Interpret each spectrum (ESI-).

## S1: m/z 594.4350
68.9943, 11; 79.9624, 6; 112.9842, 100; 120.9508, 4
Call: Ion formula probably C32H61NNaO7-. Another ion of the same compound would help confirm this. Retention time: 10.3 min. Energy setting: 21.5.

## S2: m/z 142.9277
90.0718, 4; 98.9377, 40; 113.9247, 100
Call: Reads as inorganic or metal-containing ion. A better scan would help confirm this. Retention time: 10.2 min. Energy setting: 21.5.

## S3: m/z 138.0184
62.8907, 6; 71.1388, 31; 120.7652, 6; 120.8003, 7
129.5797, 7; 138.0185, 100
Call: Reads as inorganic or metal-containing ion. A better scan would help confirm this. Retention time: 10.4 min. Energy setting: 21.5.

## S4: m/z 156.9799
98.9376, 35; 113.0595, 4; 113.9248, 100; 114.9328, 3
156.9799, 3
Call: Reads as inorganic or metal-containing ion. Retention time: 10.2 min. Energy setting: 21.5.

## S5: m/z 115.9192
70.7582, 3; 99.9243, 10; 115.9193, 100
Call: Reads as inorganic or metal-containing ion. A better scan would help confirm this. Retention time: 10.3 min. Energy setting: 21.5.

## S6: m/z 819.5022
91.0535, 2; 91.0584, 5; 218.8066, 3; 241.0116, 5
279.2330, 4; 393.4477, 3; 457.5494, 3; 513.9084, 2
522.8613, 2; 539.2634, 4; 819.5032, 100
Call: Probably PI 33:2, C42H77O13P, as [M-H]-. Retention time: 10.3 min. Energy setting: 21.5.

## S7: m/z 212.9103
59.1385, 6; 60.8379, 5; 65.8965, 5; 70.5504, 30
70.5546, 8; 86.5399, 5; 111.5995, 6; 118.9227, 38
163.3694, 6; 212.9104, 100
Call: Reads as inorganic or metal-containing ion. A better scan would help confirm this. Retention time: 10.5 min. Energy setting: 21.5.

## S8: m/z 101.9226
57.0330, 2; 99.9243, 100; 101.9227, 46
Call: Reads as inorganic or metal-containing ion. A better scan would help confirm this. The spectrum may be mixed. Retention time: 10.2 min. Energy setting: 21.5.

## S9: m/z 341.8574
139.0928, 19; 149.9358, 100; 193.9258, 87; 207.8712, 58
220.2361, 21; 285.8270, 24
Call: Reads as inorganic or metal-containing ion. A better scan would help confirm this. Retention time: 10.2 min. Energy setting: 21.5.

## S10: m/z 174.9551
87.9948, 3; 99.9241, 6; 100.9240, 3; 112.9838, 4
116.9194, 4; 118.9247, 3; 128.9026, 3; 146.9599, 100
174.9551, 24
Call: Reads as inorganic or metal-containing ion. Retention time: 10.3 min. Energy setting: 21.5.

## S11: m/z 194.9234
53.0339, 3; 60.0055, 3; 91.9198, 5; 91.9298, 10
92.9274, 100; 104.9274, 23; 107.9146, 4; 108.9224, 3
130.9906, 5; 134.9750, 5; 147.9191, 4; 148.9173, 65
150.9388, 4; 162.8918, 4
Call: Reads as inorganic or metal-containing ion. Retention time: 10.3 min. Energy setting: 21.5.

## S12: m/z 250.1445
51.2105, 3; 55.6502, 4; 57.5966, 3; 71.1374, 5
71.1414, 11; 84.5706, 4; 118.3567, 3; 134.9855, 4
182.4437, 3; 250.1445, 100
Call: Reads as inorganic or metal-containing ion. A better scan would help confirm this. Retention time: 10.3 min. Energy setting: 21.5.

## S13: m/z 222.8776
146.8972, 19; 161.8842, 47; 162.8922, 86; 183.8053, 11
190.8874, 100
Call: Reads as inorganic or metal-containing ion. Retention time: 10.4 min. Energy setting: 21.5.

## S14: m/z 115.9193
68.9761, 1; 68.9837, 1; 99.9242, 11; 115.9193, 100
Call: Reads as inorganic or metal-containing ion. A better scan would help confirm this. Retention time: 10.5 min. Energy setting: 21.5.

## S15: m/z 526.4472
80.9365, 23; 142.1115, 22; 373.4519, 20; 480.4421, 100 C30H58NO3- loss of CH2O2
Call: Ion formula probably C31H60NO5-. Retention time: 10.3 min. Energy setting: 21.5.

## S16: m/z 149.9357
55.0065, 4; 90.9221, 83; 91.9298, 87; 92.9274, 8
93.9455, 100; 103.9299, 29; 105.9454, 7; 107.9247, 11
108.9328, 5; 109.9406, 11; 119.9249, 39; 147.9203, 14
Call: Reads as inorganic or metal-containing ion. Retention time: 10.2 min. Energy setting: 21.5.

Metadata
Species: Solanum lycopersicum
Mass spectrometer: Thermo Q Exactive Plus Orbitrap
Sample metadata: extract: isopropanol/chloroform/methanol lipid extraction; material: roots; treatment: hypoxia (48 h waterlogging); strain: Moneymaker; method: C30 reversed phase, negative mode
Study: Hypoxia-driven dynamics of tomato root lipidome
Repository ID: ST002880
